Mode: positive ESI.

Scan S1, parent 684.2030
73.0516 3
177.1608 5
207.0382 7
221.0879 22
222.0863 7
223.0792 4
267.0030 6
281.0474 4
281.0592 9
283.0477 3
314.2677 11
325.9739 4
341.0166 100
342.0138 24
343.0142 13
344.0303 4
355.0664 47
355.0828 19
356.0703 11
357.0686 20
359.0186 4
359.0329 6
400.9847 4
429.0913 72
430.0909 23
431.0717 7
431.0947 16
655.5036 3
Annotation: Likely siloxane background ion. It comes off at 7.8 min.

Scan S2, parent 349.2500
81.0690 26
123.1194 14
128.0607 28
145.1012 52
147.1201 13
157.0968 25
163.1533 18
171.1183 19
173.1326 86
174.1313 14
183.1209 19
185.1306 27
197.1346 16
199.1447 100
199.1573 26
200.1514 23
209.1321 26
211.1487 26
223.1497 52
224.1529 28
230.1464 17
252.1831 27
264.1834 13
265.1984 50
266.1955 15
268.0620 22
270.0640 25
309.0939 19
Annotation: Fragments with one fitting formula: 173.1326 C13H17+, 145.1012 C11H13+. It comes off at 7.7 min.

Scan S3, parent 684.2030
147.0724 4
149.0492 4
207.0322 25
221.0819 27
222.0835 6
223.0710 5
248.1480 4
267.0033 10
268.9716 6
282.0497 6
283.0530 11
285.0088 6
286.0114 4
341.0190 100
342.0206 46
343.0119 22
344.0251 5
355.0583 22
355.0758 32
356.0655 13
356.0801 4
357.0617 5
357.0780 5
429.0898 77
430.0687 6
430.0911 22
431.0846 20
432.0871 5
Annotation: Likely siloxane background ion. This scan alone may not settle the call. It comes off at 7.8 min.

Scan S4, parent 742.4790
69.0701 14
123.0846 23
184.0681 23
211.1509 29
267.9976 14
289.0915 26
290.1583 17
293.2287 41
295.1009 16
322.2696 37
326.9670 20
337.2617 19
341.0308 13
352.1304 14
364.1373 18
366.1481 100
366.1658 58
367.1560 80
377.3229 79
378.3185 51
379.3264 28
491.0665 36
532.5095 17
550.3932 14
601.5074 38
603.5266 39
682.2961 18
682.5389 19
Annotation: Fragments with one fitting formula: 69.0701 C5H9+. It comes off at 7.7 min.

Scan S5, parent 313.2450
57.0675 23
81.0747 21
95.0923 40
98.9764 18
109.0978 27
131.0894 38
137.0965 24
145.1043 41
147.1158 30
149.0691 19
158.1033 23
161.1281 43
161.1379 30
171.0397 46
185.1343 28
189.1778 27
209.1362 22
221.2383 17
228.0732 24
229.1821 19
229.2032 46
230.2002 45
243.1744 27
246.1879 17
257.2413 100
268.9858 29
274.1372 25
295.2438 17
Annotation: Unknown. It comes off at 7.7 min.

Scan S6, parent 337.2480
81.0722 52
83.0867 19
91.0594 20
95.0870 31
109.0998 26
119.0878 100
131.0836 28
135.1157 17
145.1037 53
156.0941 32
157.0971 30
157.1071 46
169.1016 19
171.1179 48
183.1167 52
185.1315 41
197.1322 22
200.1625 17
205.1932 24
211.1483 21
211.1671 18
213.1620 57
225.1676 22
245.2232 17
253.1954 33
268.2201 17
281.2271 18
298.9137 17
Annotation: No annotation. It comes off at 7.7 min.

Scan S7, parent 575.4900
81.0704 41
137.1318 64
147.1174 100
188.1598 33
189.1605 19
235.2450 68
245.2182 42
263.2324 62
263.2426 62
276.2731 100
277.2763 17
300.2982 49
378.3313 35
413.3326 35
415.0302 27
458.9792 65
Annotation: Fragments with one fitting formula: 147.1174 C11H15+, 81.0704 C6H9+. It comes off at 7.8 min.

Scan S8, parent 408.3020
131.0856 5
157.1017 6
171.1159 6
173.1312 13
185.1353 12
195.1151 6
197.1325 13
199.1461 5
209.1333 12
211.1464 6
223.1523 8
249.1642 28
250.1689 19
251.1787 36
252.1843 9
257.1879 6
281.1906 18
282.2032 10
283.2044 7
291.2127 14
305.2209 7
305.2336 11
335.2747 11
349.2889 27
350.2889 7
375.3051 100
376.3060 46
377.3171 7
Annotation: Fragments with one fitting formula: 157.1017 C12H13+, 131.0856 C10H11+. It comes off at 7.6 min.

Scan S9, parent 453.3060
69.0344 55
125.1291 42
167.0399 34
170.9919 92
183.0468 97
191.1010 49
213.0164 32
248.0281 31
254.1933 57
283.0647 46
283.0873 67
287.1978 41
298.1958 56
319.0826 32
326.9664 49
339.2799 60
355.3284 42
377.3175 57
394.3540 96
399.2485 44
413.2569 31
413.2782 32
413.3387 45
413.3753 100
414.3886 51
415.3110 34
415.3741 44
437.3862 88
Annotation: Neutral losses: H3PO4 to 355.3284. Fragments with one fitting formula: 69.0344 C4H5O+. It comes off at 7.7 min.

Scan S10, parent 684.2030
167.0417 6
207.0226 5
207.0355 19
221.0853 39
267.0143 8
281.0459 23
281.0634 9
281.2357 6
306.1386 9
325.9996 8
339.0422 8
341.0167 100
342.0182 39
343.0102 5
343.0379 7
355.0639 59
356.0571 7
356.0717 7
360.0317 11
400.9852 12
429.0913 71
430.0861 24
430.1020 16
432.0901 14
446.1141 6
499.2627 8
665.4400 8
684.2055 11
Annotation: Likely siloxane background ion. This scan alone may not settle the call. It comes off at 7.8 min.

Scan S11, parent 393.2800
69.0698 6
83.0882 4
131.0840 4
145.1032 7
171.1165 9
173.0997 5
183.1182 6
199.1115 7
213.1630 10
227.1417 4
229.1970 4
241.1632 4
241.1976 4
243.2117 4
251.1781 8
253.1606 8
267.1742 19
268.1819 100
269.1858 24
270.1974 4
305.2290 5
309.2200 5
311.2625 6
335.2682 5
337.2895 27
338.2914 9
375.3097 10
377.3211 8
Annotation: Ion formula probably C27H37O2+. This scan alone may not settle the call. It comes off at 7.6 min.
Structure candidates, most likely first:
0.10 Neoruscogenin, C=C1CCC2(OC1)OC1CC3C4CC=C5CC(O)CC(O)C5(C)C4CCC3(C)C1C2C as [M+H-2H2O]+
0.08 10'-Apozeaxanthinal, CC(C=CC=O)=CC=CC=C(C)C=CC=C(C)C=CC1=C(C)CC(O)CC1(C)C as [M+H]+
0.82 other
Peak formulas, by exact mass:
69.0698 C5H9+
171.1165 C13H15+
199.1115 C14H15O+
243.2117 C18H27+
267.1742 C19H23O+
268.1819 C19H24O+•
337.2895 C25H37+ (C2O2 lost)

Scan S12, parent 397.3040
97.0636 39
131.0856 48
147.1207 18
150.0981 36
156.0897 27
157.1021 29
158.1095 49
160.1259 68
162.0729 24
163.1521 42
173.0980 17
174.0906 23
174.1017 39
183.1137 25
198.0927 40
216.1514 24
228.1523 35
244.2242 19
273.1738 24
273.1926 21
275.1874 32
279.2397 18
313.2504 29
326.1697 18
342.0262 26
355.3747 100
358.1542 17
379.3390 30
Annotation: Fragments with one fitting formula: 157.1021 C12H13+, 131.0856 C10H11+. It comes off at 7.7 min.

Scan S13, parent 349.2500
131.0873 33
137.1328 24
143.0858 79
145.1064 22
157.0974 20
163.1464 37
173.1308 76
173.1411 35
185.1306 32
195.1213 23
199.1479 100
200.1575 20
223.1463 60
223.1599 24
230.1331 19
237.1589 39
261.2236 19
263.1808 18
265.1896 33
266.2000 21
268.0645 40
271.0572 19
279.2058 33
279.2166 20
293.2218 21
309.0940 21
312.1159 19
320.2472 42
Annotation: Fragments with one fitting formula: 157.0974 C7H13N2O2+, 143.0858 C11H11+, 137.1328 C10H17+. It comes off at 7.7 min.

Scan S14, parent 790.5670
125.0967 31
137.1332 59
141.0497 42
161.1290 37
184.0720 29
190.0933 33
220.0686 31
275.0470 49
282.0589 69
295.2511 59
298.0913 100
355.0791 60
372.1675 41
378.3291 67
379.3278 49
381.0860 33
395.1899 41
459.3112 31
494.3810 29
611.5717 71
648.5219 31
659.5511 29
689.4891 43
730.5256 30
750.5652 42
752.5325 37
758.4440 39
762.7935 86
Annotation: Fragments with one fitting formula: 161.1290 C7H17N2O2+, 137.1332 C10H17+, 125.0967 C8H13O+. It comes off at 7.7 min.

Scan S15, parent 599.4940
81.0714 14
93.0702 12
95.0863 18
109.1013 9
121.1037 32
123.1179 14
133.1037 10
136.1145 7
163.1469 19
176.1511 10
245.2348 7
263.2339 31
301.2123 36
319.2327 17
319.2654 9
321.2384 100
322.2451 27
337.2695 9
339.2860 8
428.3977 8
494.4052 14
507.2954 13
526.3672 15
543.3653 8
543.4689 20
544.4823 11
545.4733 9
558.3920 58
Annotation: Fragments with one fitting formula: 109.1013 C8H13+, 95.0863 C7H11+, 93.0702 C7H9+. It comes off at 7.7 min.

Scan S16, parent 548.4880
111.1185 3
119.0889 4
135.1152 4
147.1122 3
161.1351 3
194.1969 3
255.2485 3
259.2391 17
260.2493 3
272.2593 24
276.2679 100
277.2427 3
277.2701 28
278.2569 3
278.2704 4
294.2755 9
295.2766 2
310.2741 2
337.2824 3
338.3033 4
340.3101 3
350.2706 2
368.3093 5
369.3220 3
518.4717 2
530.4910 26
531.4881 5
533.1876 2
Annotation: Tentative formulas, best first: C31H66NO6+, score 0.08. It comes off at 7.8 min.

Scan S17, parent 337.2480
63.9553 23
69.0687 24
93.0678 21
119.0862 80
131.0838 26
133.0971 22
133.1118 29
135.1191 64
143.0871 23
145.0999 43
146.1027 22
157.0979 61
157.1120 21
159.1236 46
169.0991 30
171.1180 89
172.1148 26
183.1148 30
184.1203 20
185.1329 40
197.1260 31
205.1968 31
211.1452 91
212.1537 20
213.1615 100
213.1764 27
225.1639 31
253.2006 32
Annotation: Fragments with one fitting formula: 157.0979 C7H13N2O2+, 133.0971 C5H13N2O2+, 119.0862 C9H11+. It comes off at 7.7 min.

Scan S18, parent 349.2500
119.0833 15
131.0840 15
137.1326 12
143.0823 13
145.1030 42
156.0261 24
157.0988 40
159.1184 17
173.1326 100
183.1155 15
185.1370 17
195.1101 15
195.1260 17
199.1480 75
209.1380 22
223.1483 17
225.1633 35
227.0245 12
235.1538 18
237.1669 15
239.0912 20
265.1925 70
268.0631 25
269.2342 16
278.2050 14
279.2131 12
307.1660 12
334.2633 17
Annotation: Fragments with one fitting formula: 173.1326 C13H17+, 137.1326 C10H17+. Tentative formulas, best first: C20H33N2O3+, score 0.17. It comes off at 7.7 min.

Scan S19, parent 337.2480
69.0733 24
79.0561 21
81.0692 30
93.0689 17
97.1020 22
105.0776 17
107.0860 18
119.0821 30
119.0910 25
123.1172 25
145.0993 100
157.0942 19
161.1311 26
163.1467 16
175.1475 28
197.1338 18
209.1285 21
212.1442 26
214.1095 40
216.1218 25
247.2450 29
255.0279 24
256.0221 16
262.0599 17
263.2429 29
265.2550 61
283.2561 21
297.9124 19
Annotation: Fragments with one fitting formula: 123.1172 C9H15+, 119.0821 C4H11N2O2+, 107.0860 C8H11+, 97.1020 C7H13+. It comes off at 7.7 min.

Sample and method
Organism or sample type: Lecanicillium psalliotae
Mass spectrometer: Xevo TQ MS
Study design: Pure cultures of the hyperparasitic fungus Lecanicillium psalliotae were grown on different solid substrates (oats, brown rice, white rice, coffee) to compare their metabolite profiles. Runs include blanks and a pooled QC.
Strain: H35
Medium: brown rice
Project: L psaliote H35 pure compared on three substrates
Tags: Hyperparasite fungi
Repository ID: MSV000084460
